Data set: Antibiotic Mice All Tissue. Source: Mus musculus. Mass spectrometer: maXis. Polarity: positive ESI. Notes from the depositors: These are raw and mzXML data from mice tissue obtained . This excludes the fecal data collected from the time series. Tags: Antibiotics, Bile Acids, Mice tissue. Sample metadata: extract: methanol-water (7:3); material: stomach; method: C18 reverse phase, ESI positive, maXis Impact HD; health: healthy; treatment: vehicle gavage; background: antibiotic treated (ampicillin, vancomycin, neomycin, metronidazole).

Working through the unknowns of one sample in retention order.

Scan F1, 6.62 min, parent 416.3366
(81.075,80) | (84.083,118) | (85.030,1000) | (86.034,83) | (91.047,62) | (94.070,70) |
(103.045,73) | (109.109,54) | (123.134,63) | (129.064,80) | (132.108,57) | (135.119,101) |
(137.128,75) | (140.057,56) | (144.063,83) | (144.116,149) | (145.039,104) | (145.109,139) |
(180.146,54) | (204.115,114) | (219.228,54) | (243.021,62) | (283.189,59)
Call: Ion formula C23H46NO5+; adduct and structure open. This scan alone may not settle the call. Some main peaks are unassigned, so the spectrum may be mixed.

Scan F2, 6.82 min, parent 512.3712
(86.087,59) | (86.100,71) | (87.040,28) | (98.982,45) | (104.105,1000) C5H14NO+ | (105.103,68) |
(116.072,27) | (124.997,341) | (125.993,54) | (131.009,29) | (166.030,27) | (166.069,47) |
(181.024,132) C5H10O5P+ | (182.027,30) | (183.034,34) | (184.073,792) C5H15NO4P+ | (185.073,66) | (199.048,43) |
(228.992,31) | (233.105,26) | (240.097,201) C8H19NO5P+ | (258.108,697) C8H21NO6P+ | (259.101,94) | (260.102,28) |
(297.271,27) | (327.295,53) | (480.335,217) | (480.494,37) | (481.350,53)
Call: Ion C25H55NO7P+, likely [M+H]+ of C25H54NO7P; structure open. Likely class: Glycerophospholipids. This scan alone may not settle the call. Confidence 0.91.
Structure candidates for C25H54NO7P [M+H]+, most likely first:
1-O-(2-methoxyhexadecyl)-glycerol-3-phosphocholine, CCCCCCCCCCCCCCC(COCC(O)COP(=O)([O-])OCC[N+](C)(C)C)OC: 0.43
other: 0.57

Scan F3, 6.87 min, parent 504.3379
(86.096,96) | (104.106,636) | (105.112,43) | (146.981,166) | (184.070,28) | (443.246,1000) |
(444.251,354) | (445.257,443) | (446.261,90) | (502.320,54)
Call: Ion formula C24H52NNaO6P+; adduct and structure open. This scan alone may not settle the call. Some main peaks are unassigned, so the spectrum may be mixed.

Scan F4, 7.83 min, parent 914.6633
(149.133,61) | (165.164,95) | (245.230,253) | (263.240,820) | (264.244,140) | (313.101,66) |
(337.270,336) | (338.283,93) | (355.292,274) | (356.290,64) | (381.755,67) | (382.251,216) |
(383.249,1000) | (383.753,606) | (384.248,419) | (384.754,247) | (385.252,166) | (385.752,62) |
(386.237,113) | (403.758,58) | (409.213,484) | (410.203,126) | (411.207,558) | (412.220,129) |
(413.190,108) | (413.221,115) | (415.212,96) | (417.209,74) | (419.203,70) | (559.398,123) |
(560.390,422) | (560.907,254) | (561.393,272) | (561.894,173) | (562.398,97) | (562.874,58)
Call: Low-mass fragments fit 165.164 C12H21+, 149.133 C11H17+.

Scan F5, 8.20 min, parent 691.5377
(81.067,48) | (133.104,48) | (157.001,51) | (184.072,1000) C5H15NO4P+ | (184.988,90) | (185.012,45) |
(189.013,76) | (191.021,48) C5H8N2O4P+ | (199.003,56) | (213.003,59) | (217.013,49) | (227.020,128) |
(239.125,51) | (239.230,79) | (249.040,71) | (251.084,58) | (263.245,57) | (266.115,50) |
(313.275,87) | (313.306,48) | (359.161,70) | (359.215,58) | (360.075,56) | (361.157,83) |
(362.271,64) | (363.305,69) C27H39+ | (379.260,66) | (379.304,59) | (453.308,57) C21H46N2O6P+ | (538.816,68) |
(602.022,53) | (691.528,475)
Call: A weak lead: SM 32:1;O3, C37H75N2O7P, [M+H]+. Confidence 0.59.

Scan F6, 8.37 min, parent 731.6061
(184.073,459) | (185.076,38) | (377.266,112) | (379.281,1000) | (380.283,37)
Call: Ion formula C41H84N2O6P+; adduct and structure open.

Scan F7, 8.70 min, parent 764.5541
(86.093,23) | (95.087,23) | (99.115,22) | (143.074,23) | (146.980,367) | (157.090,20) |
(171.110,23) | (184.070,1000) | (185.076,99) | (186.074,52) | (239.250,21) | (246.078,20) |
(279.269,70) C19H35O+ | (305.980,22) | (312.124,20) | (354.277,41) | (399.208,24) | (438.298,23) |
(480.369,20) | (581.486,35) | (623.450,28) | (623.534,35) | (624.463,21) | (624.538,28) |
(624.583,23) | (625.571,22) | (705.366,22) | (705.475,129) | (706.487,53) | (706.547,47) |
(707.514,42) | (708.499,21) | (764.555,66) precursor
Call: Tentative composition C42H80NNaO7P+. Confidence 0.64.

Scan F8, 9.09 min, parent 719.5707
(105.069,47) C8H9+ | (124.994,41) | (183.955,40) | (184.076,1000) C12H10NO+ | (185.075,122) | (186.077,51) |
(198.037,51) | (207.948,44) | (265.272,55) | (266.286,50) | (282.277,110) C18H36NO+ | (306.280,72) C20H36NO+ |
(308.293,39) | (331.103,46) | (340.294,50) | (353.256,43) | (420.305,51) | (438.279,44) |
(438.310,46)
Call: Tentative composition C39H80N2O7P+. Confidence 0.73.

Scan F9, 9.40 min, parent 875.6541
(103.075,59) C5H11O2+ | (147.104,71) | (173.094,56) C10H14NaO+ | (189.030,60) | (216.065,67) | (219.157,55) C11H23O4+ |
(266.842,53) | (271.922,48) | (283.992,71) | (449.325,1000) | (450.288,79) | (450.325,377) |
(599.501,117)
Call: Tentative composition C50H92NaO10+.

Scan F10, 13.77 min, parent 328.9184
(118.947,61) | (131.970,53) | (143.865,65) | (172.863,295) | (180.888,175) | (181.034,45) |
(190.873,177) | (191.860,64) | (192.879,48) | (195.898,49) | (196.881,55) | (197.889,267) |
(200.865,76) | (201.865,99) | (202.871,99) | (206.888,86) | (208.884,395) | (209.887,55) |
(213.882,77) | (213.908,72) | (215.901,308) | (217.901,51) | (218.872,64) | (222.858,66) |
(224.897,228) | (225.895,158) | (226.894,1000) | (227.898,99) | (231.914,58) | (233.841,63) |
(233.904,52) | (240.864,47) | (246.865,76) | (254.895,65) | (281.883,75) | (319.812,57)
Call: Likely inorganic or metal-containing ion. Confidence 0.80.
